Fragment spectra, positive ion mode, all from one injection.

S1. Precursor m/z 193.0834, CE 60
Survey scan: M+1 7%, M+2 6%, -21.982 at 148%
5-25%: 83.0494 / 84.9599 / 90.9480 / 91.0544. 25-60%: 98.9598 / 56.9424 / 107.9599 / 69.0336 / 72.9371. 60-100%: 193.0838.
Composition C9H14NaO3+; not identified further. Another ion of the same compound would help confirm this. Retention 256 s.

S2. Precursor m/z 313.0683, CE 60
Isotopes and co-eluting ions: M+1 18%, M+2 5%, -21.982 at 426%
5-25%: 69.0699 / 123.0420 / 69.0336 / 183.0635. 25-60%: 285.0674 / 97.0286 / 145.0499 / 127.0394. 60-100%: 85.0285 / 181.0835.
[M+Na]+ of C15H14O6, probably epicatechin, Oc1cc(O)c2c(c1)OC(c1ccc(O)c(O)c1)C(O)C2. Likely class: Flavonoids. Another ion of the same compound would help confirm this. Estimated probability 0.78. Retention 256 s.
Annotated peaks: 69.0336 C4H5O+; 69.0699 C5H9+; 85.0285 C4H5O2+; 97.0286 C5H5O2+; 123.0420 C5H8NaO2+; 127.0394 C6H7O3+; 145.0499 C6H9O4+

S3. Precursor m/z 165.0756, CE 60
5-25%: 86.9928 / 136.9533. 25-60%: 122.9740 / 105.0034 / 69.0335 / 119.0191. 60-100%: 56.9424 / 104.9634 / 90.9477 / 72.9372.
Ion C6H13O5+, likely [M+H]+ of C6H12O5; structure open. Much of the strong signal is not assigned to this ion. The spectrum may be mixed. Retention 257 s.

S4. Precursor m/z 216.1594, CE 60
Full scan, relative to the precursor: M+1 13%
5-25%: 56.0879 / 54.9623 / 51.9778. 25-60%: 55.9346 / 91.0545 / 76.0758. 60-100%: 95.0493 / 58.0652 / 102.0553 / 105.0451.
Best ion formula, uncertain: C11H22NO3+. Estimated probability 0.79. Retention 261 s.
Annotated peaks: 58.0652 C3H8N+; 76.0758 C3H10NO+; 91.0545 C7H7+; 95.0493 C6H7O+; 102.0553 C4H8NO2+

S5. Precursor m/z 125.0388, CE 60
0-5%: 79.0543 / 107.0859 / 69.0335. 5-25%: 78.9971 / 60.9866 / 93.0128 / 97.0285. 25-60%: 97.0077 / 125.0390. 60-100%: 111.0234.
Likely aluminium adduct ion: AlC2H10O4+. Estimated probability 0.86. The spectrum may be mixed. Retention 261 s.

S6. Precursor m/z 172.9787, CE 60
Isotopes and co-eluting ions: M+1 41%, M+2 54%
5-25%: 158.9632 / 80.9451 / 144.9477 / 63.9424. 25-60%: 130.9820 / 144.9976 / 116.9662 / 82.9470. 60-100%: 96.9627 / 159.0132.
Likely inorganic or metal-containing ion. Estimated probability 0.80. Retention 261 s.

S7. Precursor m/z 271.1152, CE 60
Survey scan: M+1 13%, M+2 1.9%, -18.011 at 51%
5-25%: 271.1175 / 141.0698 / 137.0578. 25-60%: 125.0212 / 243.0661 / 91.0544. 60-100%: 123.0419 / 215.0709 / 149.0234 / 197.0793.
Best ion formula, uncertain: C11H20NaO6+. This scan alone may not settle the call. Estimated probability 0.73. Retention 262 s.
Annotated peaks: 91.0544 C7H7+; 123.0419 C5H8NaO2+; 125.0212 C4H6NaO3+; 137.0578 C6H10NaO2+; 141.0698 C11H9+; 197.0793 C8H14NaO4+ (C3H6O2 lost); 271.1175 precursor

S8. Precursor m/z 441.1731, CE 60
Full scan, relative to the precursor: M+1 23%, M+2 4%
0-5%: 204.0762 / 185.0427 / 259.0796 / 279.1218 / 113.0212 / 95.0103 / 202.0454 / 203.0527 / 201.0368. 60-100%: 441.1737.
[M+Na]+ of C19H30O10; a weak lead is COc1cc(CCCO)ccc1OC(CO)COC1OC(CO)C(O)C(O)C1O or something close to it. Estimated probability 0.51. Retention 262 s.
Structure candidates for C19H30O10 [M+Na]+, most likely first: COc1cc(CCCO)ccc1OC(CO)COC1OC(CO)C(O)C(O)C1O 0.18; CCC(O)c1ccc(OC(CO)COC2OC(CO)C(O)C(O)C2O)c(OC)c1 0.04; not listed 0.78
Annotated peaks: 95.0103 C3H4NaO2+; 113.0212 C3H6NaO3+; 185.0427 C6H10NaO5+; 201.0368 C6H10NaO6+; 203.0527 C6H12NaO6+; 204.0762 C10H13NaO3+•; 259.0796 C9H16NaO7+; 441.1737 precursor

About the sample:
Sample origin: Cormus domestica
Mass spectrometer: Thermo Q Exactive Orbitrap
Run details: method: positive mode, data-dependent top5 MS2; time: T3 (ripening stage 3); material: fruit; extract: ethanol:water 4:1; chromatography: Reversed phase; ACQUITY UPLC BEH C18 (100 x 2.1mm,1.7um)
Project: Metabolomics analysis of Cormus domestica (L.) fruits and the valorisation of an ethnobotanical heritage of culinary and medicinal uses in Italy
